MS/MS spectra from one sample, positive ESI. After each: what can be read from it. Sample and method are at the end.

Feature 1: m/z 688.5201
- high (30-100%): 133.0859 [C6H13O3+], 89.0597 [C4H9O2+]
- mid (5-30%): 303.2240, 177.1118 [C8H17O4+], 87.0440 [C4H7O2+]
- low (0-5%): 431.2387, 342.1569, 335.7995, 276.1761, 264.8279, 213.8845, 107.0701, 77.8824, 58.0350, 57.0221
Annotation: Ion C34H74NO12+, likely [M+NH4]+ of C34H70O12; structure open. Class: Organooxygen compounds. tR 2.8 min.
Structure candidates for C34H70O12 [M+NH4]+, most likely first: CCCCCCCCCCCCOCCOCCOCCOCCOCCOCCOCCOCCOCCOCCOCCO 18%; CCCCCCCCCCC(C)OCCOCCOCCOCCOCCOCCOCCOCCOCCOCCOCCO (in silico) 4%; none of these 78%

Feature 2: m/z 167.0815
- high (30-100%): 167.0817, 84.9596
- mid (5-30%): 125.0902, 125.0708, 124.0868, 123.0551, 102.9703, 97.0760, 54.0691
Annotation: Losses from the precursor: C2H2O to 125.0708. By mass alone: 125.0708 C6H9N2O+, 123.0551 C6H7N2O+, 97.0760 C5H9N2+. tR 2.7 min.

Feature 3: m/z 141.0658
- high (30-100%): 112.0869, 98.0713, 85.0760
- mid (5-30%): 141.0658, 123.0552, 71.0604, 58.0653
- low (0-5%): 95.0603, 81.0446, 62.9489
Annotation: Ion C6H9N2O2+, likely [M+H]+ of C6H8N2O2; structure open. tR 2.6 min.

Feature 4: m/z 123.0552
- high (30-100%): 123.0553 [C6H7N2O+ precursor]
- mid (5-30%): 95.0605 [C5H7N2+ (loss of CO)], 81.0448 [C4H5N2+ (loss of C2H2O)]
Annotation: Ion C6H7N2O+, likely [M+H]+ of C6H6N2O; structure open. tR 2.6 min.
Structure candidates, most likely first: 2-Acetylpyrazine, CC(=O)c1cnccn1 as [M+H]+ 22%; imidazole propionate, O=C(O)CCc1c[nH]cn1 as [M+H-H2O]+ 6%; 1-pyrimidin-2-ylethenol, C=C(O)c1ncccn1 as [M+H]+ 5%; none of these 67%

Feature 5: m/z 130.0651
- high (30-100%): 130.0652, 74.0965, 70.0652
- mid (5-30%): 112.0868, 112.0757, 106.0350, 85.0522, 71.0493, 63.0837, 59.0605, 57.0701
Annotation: Best ion formula, uncertain: C9H8N+. tR 2.5 min.

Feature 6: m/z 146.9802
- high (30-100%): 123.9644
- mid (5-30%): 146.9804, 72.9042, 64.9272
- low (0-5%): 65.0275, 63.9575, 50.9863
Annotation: Reads as magnesium adduct ion (MgC2H4N2O2Cl+). tR 2.6 min.

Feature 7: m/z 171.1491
- high (30-100%): 171.1492 [C9H19N2O+ precursor], 89.0709 [C3H9N2O+ (loss of C6H10)]
- mid (5-30%): 153.1025, 142.1227 [C8H16NO+ (loss of CH3N)], 112.8955, 83.0853 [C6H11+ (loss of C3H8N2O)], 74.0904, 72.0444 [C3H6NO+ (loss of C6H13N)], 56.8961
Annotation: [M+H]+ of C9H18N2O; a weak lead is 3-Cyclohexyl-1,1-dimethylurea, CN(C)C(=O)NC1CCCCC1 or something close to it. tR 2.5 min.
Structure candidates for C9H18N2O [M+H]+, most likely first: 3-Cyclohexyl-1,1-dimethylurea, CN(C)C(=O)NC1CCCCC1 32%; none of these 68%

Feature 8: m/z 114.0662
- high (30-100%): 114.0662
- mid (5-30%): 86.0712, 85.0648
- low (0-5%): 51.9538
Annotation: Ion C4H8N3O+, likely [M+H]+ of C4H7N3O; structure open. tR 2.9 min.

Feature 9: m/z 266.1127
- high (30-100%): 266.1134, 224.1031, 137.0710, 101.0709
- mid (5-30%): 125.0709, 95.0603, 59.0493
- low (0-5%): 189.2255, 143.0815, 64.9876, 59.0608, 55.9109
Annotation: Tentative formulas, best first: C12H16N3O4+ (87% of fragment height). Losses from the precursor: C2H2O to 224.1031, C5H7NO3 to 137.0710. By mass alone: 137.0710 C7H9N2O+, 125.0709 C6H9N2O+, 101.0709 C4H9N2O+, 95.0603 C5H7N2+, 59.0493 C3H7O+. tR 2.5 min.

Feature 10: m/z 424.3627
- high (30-100%): 239.1488 [C10H23O6+], 133.0860, 89.0597
- mid (5-30%): 195.1228 [C8H19O5+], 177.1119, 151.0961 [C6H15O4+]
- low (0-5%): 404.0811, 320.8026, 301.9221, 242.0962, 143.9117, 71.0855 [C5H11+], 57.0701 [C4H9+], 53.0292
Annotation: Likely Laureth-5, CCCCCCCCCCCCOCCOCCOCCOCCOCCO or a close isomer (C22H46O6, [M+NH4]+). tR 2.7 min.
Structure candidates for C22H46O6 [M+NH4]+, most likely first: Laureth-5, CCCCCCCCCCCCOCCOCCOCCOCCOCCO 24%; CCCCCCCCCCC(C)OCCOCCOCCOCCOCCO 17%; CCCCCCCCCC(CC)OCCOCCOCCOCCOCCO 9%; CCCCCCCC(CCCC)OCCOCCOCCOCCOCCO 4%; none of these 46%

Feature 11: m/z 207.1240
- high (30-100%): 165.1135 [C8H13N4+ (loss of C2H2O)]
- mid (5-30%): 207.1240 [C10H15N4O+ precursor], 166.0974 [C8H12N3O+ (loss of C2H3N)], 148.0869 [C8H10N3+ (loss of C2H5NO)], 124.0870 [C6H10N3+ (loss of C4H5NO)], 83.0602 [C4H7N2+], 80.9478
- low (0-5%): 190.0970, 181.9843, 165.0753, 104.1161, 89.0596, 84.0444
Annotation: Ion C10H15N4O+, likely [M+H]+ of C10H14N4O; structure open. tR 2.6 min.

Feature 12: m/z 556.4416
- high (30-100%): 133.0859 [C6H13O3+], 89.0597 [C4H9O2+]
- mid (5-30%): 303.2118, 177.1120 [C8H17O4+]
- low (0-5%): 470.1780, 450.5241, 405.4408, 384.2879, 375.8846, 371.2260, 366.7484, 359.8132, 350.9568, 335.6758, 327.2010, 326.1968, 303.2331, 247.8186, 223.0510, 210.9677, 210.9579, 180.0999, 143.9021, 131.0701, 128.9905, 119.9039, 97.0897, 87.0441 [C4H7O2+], 85.1011, 84.9817, 71.0856
Annotation: [M+NH4]+ of C28H58O9; a weak lead is Octaethylene glycol monododecyl ether, CCCCCCCCCCCCOCCOCCOCCOCCOCCOCCOCCOCCO or something close to it. Class: Organooxygen compounds. tR 2.8 min.
Structure candidates for C28H58O9 [M+NH4]+, most likely first: Octaethylene glycol monododecyl ether, CCCCCCCCCCCCOCCOCCOCCOCCOCCOCCOCCOCCO 33%; none of these 67%

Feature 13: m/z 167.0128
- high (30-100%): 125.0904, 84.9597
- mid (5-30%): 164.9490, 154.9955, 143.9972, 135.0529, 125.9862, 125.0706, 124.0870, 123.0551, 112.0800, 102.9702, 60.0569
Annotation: Reads as calcium adduct ion (CaC5H7N2O2+). tR 2.7 min.

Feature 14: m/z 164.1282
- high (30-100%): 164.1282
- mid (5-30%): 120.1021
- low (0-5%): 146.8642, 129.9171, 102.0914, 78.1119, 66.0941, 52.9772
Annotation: Ion C7H18NO3+, likely [M+H]+ of C7H17NO3; structure open. tR 2.5 min.

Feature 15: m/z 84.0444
- high (30-100%): 84.0444 [C4H6NO+ precursor]
- mid (5-30%): 56.0497 [C3H6N+ (loss of CO)]
- low (0-5%): 65.9332
Annotation: Ion C4H6NO+, likely [M+H]+ of C4H5NO; structure open. A better scan would help confirm this. tR 2.9 min.

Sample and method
Sample origin: Komagataella phaffii
Mass spectrometer: Q Exactive HF
Study design: HILIC LC-MS/MS metabolomics of the yeast Komagataella phaffii, acquired in positive ion mode on a Q Exactive HF. The dataset holds a single run, so it supports no group comparison.
Carbon isotope: 12C (unlabelled)
Method: HILIC BEH Amide, positive mode, ddMS2, Q Exactive HF
Project: Komagataella phaffii metabolites BEH Amide 10mM HCOONH4 15min
Keywords: yeast, HILIC, metabolites
